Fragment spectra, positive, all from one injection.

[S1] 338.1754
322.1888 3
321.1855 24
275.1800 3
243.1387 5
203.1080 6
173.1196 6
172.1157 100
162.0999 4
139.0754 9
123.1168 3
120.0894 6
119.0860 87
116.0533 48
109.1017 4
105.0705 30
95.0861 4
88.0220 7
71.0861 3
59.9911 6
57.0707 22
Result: Tentative composition C21H24NO3+. Much of the strong signal is not assigned to this ion. Elutes at 31.3 min.

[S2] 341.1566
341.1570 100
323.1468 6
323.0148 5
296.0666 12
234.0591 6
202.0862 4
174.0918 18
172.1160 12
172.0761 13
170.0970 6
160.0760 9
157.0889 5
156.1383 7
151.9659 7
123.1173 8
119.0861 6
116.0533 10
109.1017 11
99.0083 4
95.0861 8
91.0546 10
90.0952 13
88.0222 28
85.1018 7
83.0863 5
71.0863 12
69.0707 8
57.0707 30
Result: Tentative composition C15H26NaO7+. The call may need more than this one scan. Elutes at 31.3 min.

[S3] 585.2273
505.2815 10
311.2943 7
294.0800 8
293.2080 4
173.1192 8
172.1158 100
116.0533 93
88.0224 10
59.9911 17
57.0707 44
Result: Low-mass fragments fit 57.0707 C4H9+. Candidate ion formulas, none certain: C30H37N2O8S+ (81% of fragment height). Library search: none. Elutes at 31.3 min.

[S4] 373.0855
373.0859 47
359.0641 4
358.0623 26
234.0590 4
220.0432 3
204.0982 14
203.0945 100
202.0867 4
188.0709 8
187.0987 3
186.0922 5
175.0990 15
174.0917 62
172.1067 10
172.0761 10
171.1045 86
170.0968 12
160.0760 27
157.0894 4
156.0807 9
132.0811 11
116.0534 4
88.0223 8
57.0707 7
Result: Candidate ion formulas, none certain: C18H17N2O5S+ (87% of fragment height). If right, neutral C18H16N2O5S, [M+H]+. If C18H17N2O5S+: main product ions: 234.0590 C12H12NO2S+, 188.0709 C11H10NO2+, 186.0922 C12H12NO+, 172.0761 C11H10NO+, 160.0760 C10H10NO+, 156.0807 C11H10N+, 132.0811 C9H10N+, 116.0534 C5H10NS+, 88.0223 C3H6NS+, 57.0707 C4H9+. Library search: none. Elutes at 31.3 min.

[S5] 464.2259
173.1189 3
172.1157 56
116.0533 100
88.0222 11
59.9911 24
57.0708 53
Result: Candidate ion formulas, none certain: C28H34NO3S+ (93% of fragment height). If right, neutral C28H33NO3S, [M+H]+. If C28H34NO3S+: fragment formulas: 172.1157 C9H18NS+, 116.0533 C5H10NS+, 88.0222 C3H6NS+, 59.9911 CH2NS+, 57.0708 C4H9+. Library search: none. Elutes at 31.3 min.

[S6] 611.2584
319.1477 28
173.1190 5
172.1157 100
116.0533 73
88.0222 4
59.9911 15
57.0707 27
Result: Low-mass fragments fit 57.0707 C4H9+. No confident formula. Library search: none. Elutes at 31.3 min.

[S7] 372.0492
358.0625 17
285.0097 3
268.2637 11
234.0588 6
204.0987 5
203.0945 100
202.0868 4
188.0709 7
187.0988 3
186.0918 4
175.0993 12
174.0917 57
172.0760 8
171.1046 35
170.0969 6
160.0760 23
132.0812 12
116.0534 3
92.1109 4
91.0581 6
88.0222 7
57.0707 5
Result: Low-mass fragments fit 132.0812 C9H10N+. No confident formula. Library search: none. Elutes at 31.3 min.

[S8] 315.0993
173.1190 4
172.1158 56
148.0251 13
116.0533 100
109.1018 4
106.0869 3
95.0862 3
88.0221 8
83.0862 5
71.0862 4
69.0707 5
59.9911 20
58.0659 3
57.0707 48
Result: Low-mass fragments fit 69.0707 C5H9+, 57.0707 C4H9+. No confident formula. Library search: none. Elutes at 31.3 min.

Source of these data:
Source given for the study: environmental samples
Method: amino acid targeted analysis
Material: fracking fluid
Title: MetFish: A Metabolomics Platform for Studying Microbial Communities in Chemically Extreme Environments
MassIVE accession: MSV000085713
